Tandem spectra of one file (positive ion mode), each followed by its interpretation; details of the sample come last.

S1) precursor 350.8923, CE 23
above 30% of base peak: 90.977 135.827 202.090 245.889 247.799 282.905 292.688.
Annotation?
Likely inorganic or metal-containing ion. Retention time: 1487 s.

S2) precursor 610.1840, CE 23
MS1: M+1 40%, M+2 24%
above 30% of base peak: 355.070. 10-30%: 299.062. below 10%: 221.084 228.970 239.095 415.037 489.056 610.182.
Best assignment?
Likely siloxane background ion. Retention time: 1488 s.

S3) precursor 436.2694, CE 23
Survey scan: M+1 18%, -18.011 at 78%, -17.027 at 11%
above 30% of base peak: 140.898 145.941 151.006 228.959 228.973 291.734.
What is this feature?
Tentative composition C24H38NO6+. A better scan would help confirm this. Much of the strong signal is not assigned to this ion. Retention time: 1488 s.

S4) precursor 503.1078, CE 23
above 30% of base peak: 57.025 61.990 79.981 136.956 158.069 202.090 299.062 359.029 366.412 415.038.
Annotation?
Likely siloxane background ion. A better scan would help confirm this. Retention time: 1489 s.

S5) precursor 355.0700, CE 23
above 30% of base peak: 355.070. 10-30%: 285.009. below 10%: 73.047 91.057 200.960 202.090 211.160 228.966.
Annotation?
Likely siloxane background ion. Retention time: 1490 s.

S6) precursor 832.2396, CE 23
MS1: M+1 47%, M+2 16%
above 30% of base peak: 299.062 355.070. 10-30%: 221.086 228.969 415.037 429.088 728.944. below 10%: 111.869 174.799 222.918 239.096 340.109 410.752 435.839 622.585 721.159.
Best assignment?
Likely siloxane background ion. A better scan would help confirm this. Retention time: 1490 s.

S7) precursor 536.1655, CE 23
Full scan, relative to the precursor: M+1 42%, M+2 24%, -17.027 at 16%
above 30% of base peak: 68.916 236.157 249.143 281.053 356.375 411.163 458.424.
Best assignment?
Likely siloxane background ion. A better scan would help confirm this. Retention time: 1490 s.

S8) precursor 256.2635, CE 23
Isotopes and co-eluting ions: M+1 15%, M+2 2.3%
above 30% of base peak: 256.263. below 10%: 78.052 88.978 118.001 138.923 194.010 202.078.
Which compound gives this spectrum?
Tentative composition C16H34NO+. Another ion of the same compound would help confirm this. Retention time: 1492 s.

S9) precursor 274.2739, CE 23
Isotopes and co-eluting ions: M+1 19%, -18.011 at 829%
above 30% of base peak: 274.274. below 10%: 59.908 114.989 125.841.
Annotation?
Tentative composition C16H36NO2+. Retention time: 1494 s.

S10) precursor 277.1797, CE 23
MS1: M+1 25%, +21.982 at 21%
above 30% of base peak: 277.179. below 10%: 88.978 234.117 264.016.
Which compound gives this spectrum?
Tentative composition C17H25O3+. A better scan would help confirm this. Retention time: 1494 s.

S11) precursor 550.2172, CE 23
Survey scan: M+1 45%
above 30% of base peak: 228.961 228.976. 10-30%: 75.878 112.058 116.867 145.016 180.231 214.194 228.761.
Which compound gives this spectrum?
Tentative formulas, best first: C20H42NO12P2+ (42% of fragment height). Retention time: 1495 s.

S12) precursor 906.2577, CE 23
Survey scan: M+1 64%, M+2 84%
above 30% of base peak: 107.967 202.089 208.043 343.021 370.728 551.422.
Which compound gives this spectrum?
Likely siloxane background ion. A better scan would help confirm this. Retention time: 1496 s.

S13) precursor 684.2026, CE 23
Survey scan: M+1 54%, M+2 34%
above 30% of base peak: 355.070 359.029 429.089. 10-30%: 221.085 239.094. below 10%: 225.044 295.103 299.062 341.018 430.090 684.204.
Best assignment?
Likely siloxane background ion. Retention time: 1497 s.

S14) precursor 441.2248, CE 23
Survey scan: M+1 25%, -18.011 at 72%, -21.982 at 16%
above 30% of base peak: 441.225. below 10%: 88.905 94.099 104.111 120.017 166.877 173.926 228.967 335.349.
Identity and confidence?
Tentative composition C24H34NaO6+. Another ion of the same compound would help confirm this. Retention time: 1497 s.

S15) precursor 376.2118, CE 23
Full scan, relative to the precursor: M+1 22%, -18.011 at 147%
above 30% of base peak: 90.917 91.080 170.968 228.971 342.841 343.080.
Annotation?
Tentative composition C21H30NO5+. A better scan would help confirm this. Much of the strong signal is not assigned to this ion. Retention time: 1498 s.

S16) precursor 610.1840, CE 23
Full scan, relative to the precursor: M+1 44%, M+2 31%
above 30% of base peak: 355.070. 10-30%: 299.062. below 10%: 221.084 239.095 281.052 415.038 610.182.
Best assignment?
Likely siloxane background ion. Retention time: 1498 s.

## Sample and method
Source: Homo sapiens
Mass spectrometer: Thermo Orbitrap Exploris 240
Strain: HFF-hTERT fibroblasts
Time: 24 hours post infection
Material: cultured fibroblast cells
Treatment: HCMV infection (TB40/E-GFP)
Run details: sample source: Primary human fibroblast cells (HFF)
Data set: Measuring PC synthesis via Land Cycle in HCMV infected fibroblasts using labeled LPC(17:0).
